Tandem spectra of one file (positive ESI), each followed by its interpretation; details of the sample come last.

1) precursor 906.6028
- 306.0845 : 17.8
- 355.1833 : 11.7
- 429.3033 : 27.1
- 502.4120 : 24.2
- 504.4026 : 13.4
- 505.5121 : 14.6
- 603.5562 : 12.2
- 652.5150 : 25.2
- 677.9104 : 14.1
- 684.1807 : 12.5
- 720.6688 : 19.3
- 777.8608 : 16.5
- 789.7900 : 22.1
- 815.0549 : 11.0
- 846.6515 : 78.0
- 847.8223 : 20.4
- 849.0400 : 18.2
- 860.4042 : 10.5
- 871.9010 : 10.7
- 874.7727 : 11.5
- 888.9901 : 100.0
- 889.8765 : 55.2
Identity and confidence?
Ion formula probably C47H89NO13P+. Much of the strong signal is not assigned to this ion. Elutes at 54.8 min.

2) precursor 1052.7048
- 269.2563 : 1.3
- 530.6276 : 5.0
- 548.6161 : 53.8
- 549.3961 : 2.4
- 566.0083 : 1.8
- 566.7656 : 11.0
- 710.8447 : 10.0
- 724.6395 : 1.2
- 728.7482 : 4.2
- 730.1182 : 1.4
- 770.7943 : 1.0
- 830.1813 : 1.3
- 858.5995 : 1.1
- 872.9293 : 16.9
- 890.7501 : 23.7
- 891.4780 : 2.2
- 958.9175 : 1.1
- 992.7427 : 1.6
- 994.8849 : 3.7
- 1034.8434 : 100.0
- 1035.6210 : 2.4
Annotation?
Ion formula probably C54H102NO18+. Another ion of the same compound would help confirm this. Much of the strong signal is not assigned to this ion. Elutes at 54.8 min.

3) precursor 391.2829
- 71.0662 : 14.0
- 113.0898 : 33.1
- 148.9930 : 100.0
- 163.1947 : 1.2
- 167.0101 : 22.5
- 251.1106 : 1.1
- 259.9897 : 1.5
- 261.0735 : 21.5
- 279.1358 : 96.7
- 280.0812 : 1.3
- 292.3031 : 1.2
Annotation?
Ion formula C24H39O4+; adduct and structure open. This scan alone may not settle the call. Much of the strong signal is not assigned to this ion. Elutes at 55.1 min.

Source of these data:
Species: Homo sapiens
Acquired on: LTQ Orbitrap Velos
Material: primary human airway epithelial cells
Treatment: icMERS-CoV infection
Time: 0 h
Method: lipidomics, positive mode, LTQ Orbitrap Velos, HSS T3 column
Extract: MPLEx chloroform/methanol, organic phase
Title: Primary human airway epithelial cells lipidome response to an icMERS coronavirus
